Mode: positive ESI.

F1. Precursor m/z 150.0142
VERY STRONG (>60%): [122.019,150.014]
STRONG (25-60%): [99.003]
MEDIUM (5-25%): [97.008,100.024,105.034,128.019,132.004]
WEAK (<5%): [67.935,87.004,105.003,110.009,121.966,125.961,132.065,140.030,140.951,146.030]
Losses from the precursor: H2O to 132.004, CO to 122.019. Observed at 2.6 min.

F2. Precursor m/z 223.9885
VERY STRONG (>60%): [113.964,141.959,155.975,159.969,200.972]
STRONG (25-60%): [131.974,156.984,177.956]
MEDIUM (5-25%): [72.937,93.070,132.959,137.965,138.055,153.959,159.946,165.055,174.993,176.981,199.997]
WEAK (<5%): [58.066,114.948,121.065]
Likely inorganic or metal-containing ion. Confidence 0.80. Observed at 2.6 min.

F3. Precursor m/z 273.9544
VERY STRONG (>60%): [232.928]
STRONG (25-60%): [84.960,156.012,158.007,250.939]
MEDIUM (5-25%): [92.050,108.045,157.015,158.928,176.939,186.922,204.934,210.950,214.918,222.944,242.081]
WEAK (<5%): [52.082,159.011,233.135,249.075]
Likely inorganic or metal-containing ion. Confidence 0.80. Observed at 2.6 min.

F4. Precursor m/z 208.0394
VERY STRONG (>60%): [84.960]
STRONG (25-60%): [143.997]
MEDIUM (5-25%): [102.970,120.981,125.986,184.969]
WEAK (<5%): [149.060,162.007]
Reads as calcium adduct ion (CaC7H10N3O2+). Confidence 0.80. Observed at 2.6 min.

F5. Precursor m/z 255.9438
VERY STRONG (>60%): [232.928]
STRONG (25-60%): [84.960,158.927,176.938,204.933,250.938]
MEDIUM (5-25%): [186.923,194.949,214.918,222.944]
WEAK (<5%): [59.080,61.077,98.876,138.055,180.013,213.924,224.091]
Likely inorganic or metal-containing ion. Confidence 0.80. Observed at 2.6 min.

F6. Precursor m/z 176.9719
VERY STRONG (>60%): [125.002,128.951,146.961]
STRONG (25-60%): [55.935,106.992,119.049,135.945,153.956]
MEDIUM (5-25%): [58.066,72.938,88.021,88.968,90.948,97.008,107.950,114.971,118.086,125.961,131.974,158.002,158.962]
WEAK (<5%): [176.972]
Likely inorganic or metal-containing ion. Confidence 0.80. Observed at 2.6 min.

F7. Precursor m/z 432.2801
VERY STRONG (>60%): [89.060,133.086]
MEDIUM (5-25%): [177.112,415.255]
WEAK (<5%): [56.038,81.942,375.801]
Likely Nonaethylene glycol, OCCOCCOCCOCCOCCOCCOCCOCCOCCO (C18H38O10, [M+NH4]+). Likely class: Organooxygen compounds. Confidence 0.87. Observed at 2.7 min.
Ranked candidates for C18H38O10 [M+NH4]+: Nonaethylene glycol, OCCOCCOCCOCCOCCOCCOCCOCCOCCO: 0.87 | something else: 0.13
Annotated peaks: m/z 415.255 C18H39O10+ | m/z 177.112 C8H17O4+ from *CCOCCOCCOCCO | m/z 133.086 C6H13O3+ from *CCOCCOCCO | m/z 89.060 C4H9O2+ from *CCOCCO

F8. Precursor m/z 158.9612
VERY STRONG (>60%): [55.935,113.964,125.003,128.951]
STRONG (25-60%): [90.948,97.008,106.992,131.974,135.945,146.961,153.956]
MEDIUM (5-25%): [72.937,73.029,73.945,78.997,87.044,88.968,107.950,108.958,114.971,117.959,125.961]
Likely inorganic or metal-containing ion. Confidence 0.80. Observed at 2.7 min.

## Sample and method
Mass spectrometer: Q Exactive
Preparation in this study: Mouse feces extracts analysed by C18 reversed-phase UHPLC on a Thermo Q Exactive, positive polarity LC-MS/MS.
Run type: standard
Dataset: SEED - Fpr1
